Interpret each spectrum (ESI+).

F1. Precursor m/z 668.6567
(95.0857 31)
(109.1014 21)
(252.2698 47) C17H34N+
(264.2696 375) C18H34N+
(265.2538 125) C18H33O+
(270.2805 21)
(282.2803 576) C18H36NO+
(283.2642 292) C18H35O2+
(284.2676 21)
(300.2909 594) C18H38NO2+
(311.2957 295) C20H39O2+
(312.2990 33)
(318.3015 236) C18H40NO3+
(368.3901 172) C24H50NO+
(632.6370 204) C42H82NO2+ (loss of 2 H2O)
(650.6470 999) C42H84NO3+ (loss of H2O)
(651.6529 80)
Assignment: Likely the lipid Cer 42:0;O3 (C42H85NO4, [M+H]+). Elutes at 24.8 min.

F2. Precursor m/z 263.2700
(104.9925 67)
(132.1387 999) C7H18NO+
(146.1544 26)
Assignment: Ion formula probably C14H35N2O2+. Elutes at 24.7 min.

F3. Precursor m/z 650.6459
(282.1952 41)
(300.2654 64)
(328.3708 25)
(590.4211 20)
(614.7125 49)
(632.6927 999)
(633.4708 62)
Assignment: Ion formula C42H84NO3+; adduct and structure open. This scan alone may not settle the call. Much of the strong signal is not assigned to this ion. Elutes at 25.2 min.

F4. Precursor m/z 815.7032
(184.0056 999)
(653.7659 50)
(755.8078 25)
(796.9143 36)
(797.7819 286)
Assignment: Ion formula probably C47H96N2O6P+. This scan alone may not settle the call. Elutes at 24.7 min.

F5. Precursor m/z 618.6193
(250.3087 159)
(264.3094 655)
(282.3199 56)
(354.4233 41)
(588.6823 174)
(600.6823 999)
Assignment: Ion formula C41H80NO2+; adduct and structure open. This scan alone may not settle the call. Much of the strong signal is not assigned to this ion. Elutes at 24.9 min.

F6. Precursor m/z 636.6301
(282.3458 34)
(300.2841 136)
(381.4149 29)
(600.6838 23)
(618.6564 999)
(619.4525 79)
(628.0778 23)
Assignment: Ion formula probably C41H82NO3+. Much of the strong signal is not assigned to this ion. Elutes at 24.9 min.

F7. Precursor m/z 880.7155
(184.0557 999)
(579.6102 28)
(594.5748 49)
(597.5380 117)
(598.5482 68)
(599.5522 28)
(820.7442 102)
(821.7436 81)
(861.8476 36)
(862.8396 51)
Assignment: Ion formula probably C52H99NO7P+. This scan alone may not settle the call. Much of the strong signal is not assigned to this ion. Elutes at 24.8 min.

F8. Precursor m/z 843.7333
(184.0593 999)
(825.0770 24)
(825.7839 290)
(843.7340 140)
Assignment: Ion formula probably C49H100N2O6P+. This scan alone may not settle the call. Elutes at 25.1 min.

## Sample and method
Sample origin: Homo sapiens
Instrument: LTQ Velos ETD
Sample: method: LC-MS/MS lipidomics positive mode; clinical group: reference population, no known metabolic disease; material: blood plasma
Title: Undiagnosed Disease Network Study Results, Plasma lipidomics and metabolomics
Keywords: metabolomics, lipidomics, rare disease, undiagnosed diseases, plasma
